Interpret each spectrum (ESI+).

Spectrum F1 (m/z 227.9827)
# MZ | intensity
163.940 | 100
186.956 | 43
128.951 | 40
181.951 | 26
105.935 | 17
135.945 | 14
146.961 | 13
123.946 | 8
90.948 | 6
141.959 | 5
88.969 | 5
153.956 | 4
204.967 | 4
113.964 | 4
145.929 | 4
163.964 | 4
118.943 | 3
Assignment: Reads as inorganic or metal-containing ion. (p = 0.80). RT = 5.7 min

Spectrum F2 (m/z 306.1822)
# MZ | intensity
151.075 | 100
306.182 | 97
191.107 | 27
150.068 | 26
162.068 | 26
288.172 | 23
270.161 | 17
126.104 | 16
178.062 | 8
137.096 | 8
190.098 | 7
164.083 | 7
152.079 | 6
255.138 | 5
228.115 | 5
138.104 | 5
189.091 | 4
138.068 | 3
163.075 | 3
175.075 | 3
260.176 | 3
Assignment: Losses from the precursor: H2O to 288.172, 2 H2O to 270.161. By mass alone: 137.096 C9H13O+. No confident formula. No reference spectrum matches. RT = 5.4 min

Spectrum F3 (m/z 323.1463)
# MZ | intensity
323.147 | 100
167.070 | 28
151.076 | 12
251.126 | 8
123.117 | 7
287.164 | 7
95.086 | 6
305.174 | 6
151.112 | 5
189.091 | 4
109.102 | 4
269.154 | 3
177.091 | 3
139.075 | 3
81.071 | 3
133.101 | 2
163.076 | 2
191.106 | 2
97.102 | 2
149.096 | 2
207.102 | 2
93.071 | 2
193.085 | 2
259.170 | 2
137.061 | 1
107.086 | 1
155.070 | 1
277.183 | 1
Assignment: Ion C15H24NaO6+, likely [M+Na]+ of C15H24O6; structure open. This scan alone may not settle the call. (p = 0.81). RT = 5.4 min.
Annotated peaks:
- 81.071 C6H9+
- 93.071 C7H9+
- 95.086 C7H11+
- 97.102 C7H13+
- 107.086 C8H11+
- 109.102 C8H13+
- 123.117 C9H15+
- 133.101 C10H13+
- 137.061 C8H9O2+
- 139.075 C8H11O2+
- 149.096 C10H13O+
- 151.076 C9H11O2+
- 151.112 C10H15O+
- 155.070 C8H11O3+
- 163.076 C10H11O2+
- 167.070 C9H11O3+
- 177.091 C11H13O2+
- 189.091 C12H13O2+
- 207.102 C12H15O3+
- 251.126 C12H20NaO4+
- 323.147 C15H24NaO6+ precursor

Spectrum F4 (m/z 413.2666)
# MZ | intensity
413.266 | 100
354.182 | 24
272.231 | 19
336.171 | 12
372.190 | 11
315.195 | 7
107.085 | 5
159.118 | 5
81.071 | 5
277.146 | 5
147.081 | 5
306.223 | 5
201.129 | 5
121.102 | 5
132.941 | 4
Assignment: Ion formula probably C24H38NaO4+. This scan alone may not settle the call. RT = 5.3 min

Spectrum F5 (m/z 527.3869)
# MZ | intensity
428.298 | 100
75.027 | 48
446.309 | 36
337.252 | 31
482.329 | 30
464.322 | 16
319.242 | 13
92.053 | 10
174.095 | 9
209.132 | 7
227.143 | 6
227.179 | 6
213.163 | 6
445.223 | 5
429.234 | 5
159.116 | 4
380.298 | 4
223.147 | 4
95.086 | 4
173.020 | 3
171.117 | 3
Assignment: Ion C29H55N2O4S+, likely [M+NH4]+ of C29H51NO4S; structure open. Class: Steroids and steroid derivatives. (p = 0.72). RT = 5.3 min.
Annotated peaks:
- 75.027 C3H7S+
- 92.053 C3H10NS+
- 174.095 C8H16NOS+
- 213.163 C16H21+
- 227.143 C16H19O+
- 319.242 C16H35N2O2S+
- 337.252 C16H37N2O3S+
- 428.298 C27H42NOS+
- 446.309 C27H44NO2S+

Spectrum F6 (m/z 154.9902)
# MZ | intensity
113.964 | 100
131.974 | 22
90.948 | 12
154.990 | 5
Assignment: Reads as inorganic or metal-containing ion. (p = 0.80). RT = 5.6 min

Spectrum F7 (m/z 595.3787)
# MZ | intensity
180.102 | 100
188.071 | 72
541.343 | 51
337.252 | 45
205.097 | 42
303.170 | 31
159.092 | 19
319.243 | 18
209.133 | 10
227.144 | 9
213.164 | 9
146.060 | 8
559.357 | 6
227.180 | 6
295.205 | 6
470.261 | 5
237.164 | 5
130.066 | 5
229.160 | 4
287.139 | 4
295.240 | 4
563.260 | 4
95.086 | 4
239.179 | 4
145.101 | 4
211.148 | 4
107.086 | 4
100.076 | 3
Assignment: By mass alone: 159.092 C10H11N2+, 146.060 C9H8NO+. No confident formula. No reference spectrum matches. RT = 5.4 min

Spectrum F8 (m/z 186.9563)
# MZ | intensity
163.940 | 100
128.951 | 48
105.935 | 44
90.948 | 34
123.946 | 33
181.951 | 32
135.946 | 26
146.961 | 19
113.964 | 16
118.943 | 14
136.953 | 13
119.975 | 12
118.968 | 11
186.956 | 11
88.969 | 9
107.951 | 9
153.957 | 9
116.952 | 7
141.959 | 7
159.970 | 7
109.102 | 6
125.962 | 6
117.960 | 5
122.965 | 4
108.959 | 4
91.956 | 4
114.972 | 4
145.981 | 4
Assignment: Reads as inorganic or metal-containing ion. (p = 0.80). RT = 5.6 min

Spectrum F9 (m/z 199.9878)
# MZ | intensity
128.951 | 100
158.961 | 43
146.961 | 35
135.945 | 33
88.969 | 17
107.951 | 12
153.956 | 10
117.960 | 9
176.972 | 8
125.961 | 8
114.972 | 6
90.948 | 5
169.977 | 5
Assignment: Reads as inorganic or metal-containing ion. (p = 0.80). RT = 5.3 min

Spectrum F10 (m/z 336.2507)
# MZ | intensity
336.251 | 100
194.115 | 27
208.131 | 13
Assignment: Ion C18H35NNaO3+, likely [M+Na]+ of C18H35NO3; structure open. Class: Carboxylic acids and derivatives. (p = 0.75). RT = 5.5 min.
Annotated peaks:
- 194.115 C9H17NNaO2+
- 208.131 C10H19NNaO2+
- 336.251 C18H35NNaO3+ precursor
Possible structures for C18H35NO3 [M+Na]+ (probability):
- N-palmitoylglycine, CCCCCCCCCCCCCCCC(=O)NCC(=O)O: 0.27
- 9-(nonanoylamino)nonanoic Acid, CCCCCCCCC(=O)NCCCCCCCCC(=O)O: 0.04
- something else: 0.69

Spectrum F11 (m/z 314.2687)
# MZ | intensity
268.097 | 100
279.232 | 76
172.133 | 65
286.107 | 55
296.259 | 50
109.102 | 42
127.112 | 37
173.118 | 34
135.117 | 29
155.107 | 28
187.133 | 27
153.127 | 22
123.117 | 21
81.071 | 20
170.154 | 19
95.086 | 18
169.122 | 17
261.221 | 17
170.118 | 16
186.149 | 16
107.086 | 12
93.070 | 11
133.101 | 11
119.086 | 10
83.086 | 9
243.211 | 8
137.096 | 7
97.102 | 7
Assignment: The ion is C18H36NO3+. (p = 1.00). RT = 5.5 min.
Annotated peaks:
- 81.071 C6H9+
- 83.086 C6H11+
- 93.070 C7H9+
- 95.086 C7H11+
- 97.102 C7H13+
- 107.086 C8H11+
- 109.102 C8H13+
- 119.086 C9H11+
- 123.117 C9H15+
- 127.112 C8H15O+
- 133.101 C10H13+
- 135.117 C10H15+
- 137.096 C9H13O+
- 153.127 C10H17O+
- 155.107 C9H15O2+
- 169.122 C10H17O2+
- 170.118 C9H16NO2+
- 170.154 C10H20NO+
- 172.133 C9H18NO2+
- 173.118 C9H17O3+
- 186.149 C10H20NO2+
- 187.133 C10H19O3+
- 243.211 C18H27+
- 261.221 C18H29O+
- 279.232 C18H31O2+
- 296.259 C18H34NO2+

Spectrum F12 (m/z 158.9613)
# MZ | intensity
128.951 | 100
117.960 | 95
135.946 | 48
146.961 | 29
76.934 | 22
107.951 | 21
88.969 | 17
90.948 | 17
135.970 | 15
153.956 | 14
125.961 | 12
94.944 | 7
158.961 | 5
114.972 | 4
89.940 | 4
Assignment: Reads as inorganic or metal-containing ion. (p = 0.80). RT = 5.4 min

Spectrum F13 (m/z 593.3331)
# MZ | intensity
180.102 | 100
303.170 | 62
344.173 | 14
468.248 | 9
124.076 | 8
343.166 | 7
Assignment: [M+H]+ of C33H44N4O6, probably Urobilinogen, CCC1=C(C)C(Cc2[nH]c(Cc3[nH]c(CC4NC(=O)C(C)=C4CC)c(C)c3CCC(=O)O)c(CCC(=O)O)c2C)NC1=O. (p = 0.70). RT = 5.3 min.
Annotated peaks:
- 124.076 C7H10NO+
- 180.102 C10H14NO2+
- 303.170 C17H23N2O3+
- 343.166 C19H23N2O4+
Possible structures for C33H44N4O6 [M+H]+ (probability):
- Urobilinogen, CCC1=C(C)C(Cc2[nH]c(Cc3[nH]c(CC4NC(=O)C(C)=C4CC)c(C)c3CCC(=O)O)c(CCC(=O)O)c2C)NC1=O: 0.70
- CCC1=C(C)C(Cc2[nH]c(Cc3[nH]c(CC4NC(=O)C(CC)=C4C)c(C)c3CCC(=O)O)c(CCC(=O)O)c2C)NC1=O: 0.06
- something else: 0.24

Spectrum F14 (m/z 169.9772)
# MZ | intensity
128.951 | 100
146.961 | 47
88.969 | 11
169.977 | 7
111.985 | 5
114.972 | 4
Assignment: Reads as inorganic or metal-containing ion. (p = 0.80). RT = 5.7 min

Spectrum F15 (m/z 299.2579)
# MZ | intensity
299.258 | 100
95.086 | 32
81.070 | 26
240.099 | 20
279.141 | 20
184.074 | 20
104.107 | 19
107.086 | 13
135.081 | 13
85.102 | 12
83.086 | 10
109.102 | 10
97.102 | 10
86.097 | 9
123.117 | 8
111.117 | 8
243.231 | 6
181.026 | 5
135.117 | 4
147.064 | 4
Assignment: By mass alone: 123.117 C9H15+, 111.117 C8H15+, 109.102 C8H13+, 97.102 C7H13+, 95.086 C7H11+, 86.097 C5H12N+, 85.102 C6H13+, 83.086 C6H11+, 81.070 C6H9+. No confident formula. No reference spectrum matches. RT = 5.7 min

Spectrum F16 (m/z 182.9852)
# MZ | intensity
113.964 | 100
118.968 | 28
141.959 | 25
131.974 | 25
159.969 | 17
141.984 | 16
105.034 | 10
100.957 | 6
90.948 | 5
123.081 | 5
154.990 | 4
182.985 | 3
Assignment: Reads as inorganic or metal-containing ion. (p = 0.80). RT = 5.5 min

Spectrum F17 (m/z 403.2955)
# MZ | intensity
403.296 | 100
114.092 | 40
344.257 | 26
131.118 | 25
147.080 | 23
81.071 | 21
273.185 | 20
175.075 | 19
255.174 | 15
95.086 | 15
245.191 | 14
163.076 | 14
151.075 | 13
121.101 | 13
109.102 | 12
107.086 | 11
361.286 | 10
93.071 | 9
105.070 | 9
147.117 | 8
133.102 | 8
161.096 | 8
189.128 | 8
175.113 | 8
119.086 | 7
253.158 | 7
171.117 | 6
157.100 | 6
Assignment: Ion formula probably C24H39N2O3+. (p = 0.52). RT = 5.4 min.
Annotated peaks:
- 81.071 C6H9+
- 93.071 C7H9+
- 95.086 C7H11+
- 105.070 C8H9+
- 107.086 C8H11+
- 109.102 C8H13+
- 114.092 C6H12NO+
- 119.086 C9H11+
- 131.118 C6H15N2O+
- 133.102 C10H13+
- 147.080 C10H11O+
- 147.117 C11H15+
- 151.075 C9H11O2+
- 161.096 C11H13O+
- 163.076 C10H11O2+
- 171.117 C13H15+
- 175.075 C11H11O2+
- 175.113 C12H15O+
- 189.128 C13H17O+
- 245.191 C17H25O+
- 255.174 C18H23O+
- 273.185 C18H25O2+
- 361.286 C22H37N2O2+
- 403.296 C24H39N2O3+ precursor

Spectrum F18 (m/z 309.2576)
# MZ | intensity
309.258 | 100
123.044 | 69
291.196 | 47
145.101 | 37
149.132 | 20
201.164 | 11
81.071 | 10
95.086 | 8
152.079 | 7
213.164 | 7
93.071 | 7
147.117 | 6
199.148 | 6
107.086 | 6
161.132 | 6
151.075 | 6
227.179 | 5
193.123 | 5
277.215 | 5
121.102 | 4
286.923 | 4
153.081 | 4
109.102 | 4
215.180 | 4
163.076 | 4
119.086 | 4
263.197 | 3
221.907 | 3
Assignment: The ion is C23H33+. May be an in-source fragment. RT = 5.5 min

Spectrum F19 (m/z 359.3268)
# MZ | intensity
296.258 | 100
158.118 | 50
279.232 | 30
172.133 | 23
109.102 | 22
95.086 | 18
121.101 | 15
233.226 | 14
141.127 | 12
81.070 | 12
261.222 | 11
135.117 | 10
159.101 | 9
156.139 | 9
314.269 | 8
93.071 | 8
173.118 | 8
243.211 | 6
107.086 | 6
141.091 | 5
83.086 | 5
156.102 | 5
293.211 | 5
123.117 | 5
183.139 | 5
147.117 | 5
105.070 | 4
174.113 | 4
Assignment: Ion formula probably C20H43N2O3+. (p = 0.67). RT = 5.6 min.
Annotated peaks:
- 81.070 C6H9+
- 83.086 C6H11+
- 93.071 C7H9+
- 95.086 C7H11+
- 105.070 C8H9+
- 107.086 C8H11+
- 109.102 C8H13+
- 123.117 C9H15+
- 135.117 C10H15+
- 141.091 C8H13O2+
- 141.127 C9H17O+
- 147.117 C11H15+
- 156.102 C8H14NO2+
- 156.139 C9H18NO+
- 158.118 C8H16NO2+
- 159.101 C8H15O3+
- 172.133 C9H18NO2+
- 173.118 C9H17O3+
- 174.113 C8H16NO3+
- 183.139 C11H19O2+
- 296.258 C18H34NO2+
- 314.269 C18H36NO3+

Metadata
Sample origin: Mus musculus
Instrument: Q Exactive
Run details: time: day 0; health: healthy; method: C18 reverse phase, ESI positive, Q Exactive, microflow; extract: methanol-water (4:1); treatment: normal diet (control); material: feces; diet phase: returned to normal diet
Study: 09182020 Mouse diet study microflow
Keywords: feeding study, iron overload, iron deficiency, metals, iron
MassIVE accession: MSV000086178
